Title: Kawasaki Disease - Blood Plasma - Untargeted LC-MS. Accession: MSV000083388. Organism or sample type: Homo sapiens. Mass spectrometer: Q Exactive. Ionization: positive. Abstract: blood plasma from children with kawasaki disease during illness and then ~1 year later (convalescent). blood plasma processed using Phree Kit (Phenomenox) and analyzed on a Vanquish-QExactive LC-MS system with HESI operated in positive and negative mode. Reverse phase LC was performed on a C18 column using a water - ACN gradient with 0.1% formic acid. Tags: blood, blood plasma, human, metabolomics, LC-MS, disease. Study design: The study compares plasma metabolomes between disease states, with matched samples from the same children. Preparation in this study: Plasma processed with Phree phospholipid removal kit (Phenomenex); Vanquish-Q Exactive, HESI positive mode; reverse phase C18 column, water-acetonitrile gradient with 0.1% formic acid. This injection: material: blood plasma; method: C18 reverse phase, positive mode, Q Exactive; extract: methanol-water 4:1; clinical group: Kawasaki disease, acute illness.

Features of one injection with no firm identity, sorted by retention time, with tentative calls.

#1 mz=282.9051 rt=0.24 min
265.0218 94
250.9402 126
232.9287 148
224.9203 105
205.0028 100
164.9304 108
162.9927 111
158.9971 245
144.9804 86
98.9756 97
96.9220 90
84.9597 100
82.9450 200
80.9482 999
Likely inorganic or metal-containing ion.

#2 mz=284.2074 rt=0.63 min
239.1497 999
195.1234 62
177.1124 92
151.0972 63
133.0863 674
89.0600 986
Tentatively 3,6,9,12,15-Pentaoxaheptadecan-1-ol, CCOCCOCCOCCOCCOCCO (C12H26O6, [M+NH4]+).
Candidates for C12H26O6 [M+NH4]+, with the chance of each: 3,6,9,12,15-Pentaoxaheptadecan-1-ol, CCOCCOCCOCCOCCOCCO (0.55); not listed (0.45)
Assigned peaks: 89.0600: C4H9O2+; 133.0863: C6H13O3+; 151.0972: C6H15O4+; 195.1234: C8H19O5+; 239.1497: C10H23O6+

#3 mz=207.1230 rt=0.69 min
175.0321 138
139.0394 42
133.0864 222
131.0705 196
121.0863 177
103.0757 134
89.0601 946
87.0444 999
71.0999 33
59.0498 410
Tentatively methyl 3-[2-(2-methoxyethoxy)ethoxy]propanoate, COCCOCCOCCC(=O)OC (C9H18O5, [M+H]+).
Candidates for C9H18O5 [M+H]+, with the chance of each: methyl 3-[2-(2-methoxyethoxy)ethoxy]propanoate, COCCOCCOCCC(=O)OC (0.62); not listed (0.38)
Assigned peaks: 59.0498: C3H7O+; 87.0444: C4H7O2+; 89.0601: C4H9O2+; 103.0757: C5H11O2+; 121.0863: C5H13O3+; 131.0705: C6H11O3+; 133.0864: C6H13O3+

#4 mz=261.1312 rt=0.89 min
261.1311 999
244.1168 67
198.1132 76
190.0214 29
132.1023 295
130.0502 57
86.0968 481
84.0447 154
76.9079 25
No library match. Formula: undetermined. Low-mass fragments fit 86.0968 C5H12N+, 84.0447 C4H6NO+.

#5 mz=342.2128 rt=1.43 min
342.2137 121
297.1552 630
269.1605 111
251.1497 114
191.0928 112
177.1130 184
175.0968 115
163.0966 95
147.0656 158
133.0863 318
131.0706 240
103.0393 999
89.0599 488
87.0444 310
[M+NH4]+ of C14H28O8; a weak lead is CCOC(=O)COCCOCCOCCOCCOCCO or something close to it.
Candidates for C14H28O8 [M+NH4]+, with the chance of each: CCOC(=O)COCCOCCOCCOCCOCCO (0.42); not listed (0.58)
Assigned peaks: 87.0444: C4H7O2+; 89.0599: C4H9O2+; 103.0393: C4H7O3+; 131.0706: C6H11O3+; 133.0863: C6H13O3+; 147.0656: C6H11O4+; 163.0966: C7H15O4+; 175.0968: C8H15O4+; 177.1130: C8H17O4+; 251.1497: C11H23O6+; 269.1605: C11H25O7+; 297.1552: C12H25O8+; 342.2137: C14H32NO8+ (precursor)

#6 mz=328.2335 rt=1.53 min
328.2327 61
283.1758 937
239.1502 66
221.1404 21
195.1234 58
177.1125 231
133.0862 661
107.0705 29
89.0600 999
Tentatively CCOCCOCCOCCOCCOCCOCCO (C14H30O7, [M+NH4]+).
Candidates for C14H30O7 [M+NH4]+, with the chance of each: CCOCCOCCOCCOCCOCCOCCO (0.63); not listed (0.37)
Assigned peaks: 89.0600: C4H9O2+; 133.0862: C6H13O3+; 177.1125: C8H17O4+; 195.1234: C8H19O5+; 239.1502: C10H23O6+; 283.1758: C12H27O7+; 328.2327: C14H34NO7+ (precursor)

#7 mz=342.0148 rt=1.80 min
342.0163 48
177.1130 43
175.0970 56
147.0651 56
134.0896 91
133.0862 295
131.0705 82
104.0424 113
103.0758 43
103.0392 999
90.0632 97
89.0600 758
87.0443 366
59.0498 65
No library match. Ranked ion formulas (unconfirmed): C9H14NO9P2+, score 0.54; C11H14KNO7P+, score 0.19. If right, neutral C9H13NO9P2, [M+H]+. If C9H14NO9P2+: fragment formulas: 147.0651 C6H11O4+, 133.0862 C6H13O3+, 131.0705 C6H11O3+, 103.0758 C5H11O2+, 103.0392 C4H7O3+, 89.0600 C4H9O2+, 87.0443 C4H7O2+, 59.0498 C3H7O+.

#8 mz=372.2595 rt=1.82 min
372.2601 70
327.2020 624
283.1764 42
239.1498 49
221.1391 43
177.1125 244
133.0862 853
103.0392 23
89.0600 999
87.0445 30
Ion C16H38NO8+, likely [M+NH4]+ of C16H34O8; structure open. Likely class: Organooxygen compounds.
Candidates for C16H34O8 [M+NH4]+, with the chance of each: CCOCCOCCOCCOCCOCCOCCOCCO (0.30); CCC(O)COCCOCCOCCOCCOCCOCCO (0.05); not listed (0.65)
Assigned peaks: 89.0600: C4H9O2+; 133.0862: C6H13O3+; 177.1125: C8H17O4+; 239.1498: C10H23O6+; 283.1764: C12H27O7+; 327.2020: C14H31O8+; 372.2601: C16H38NO8+ (precursor)
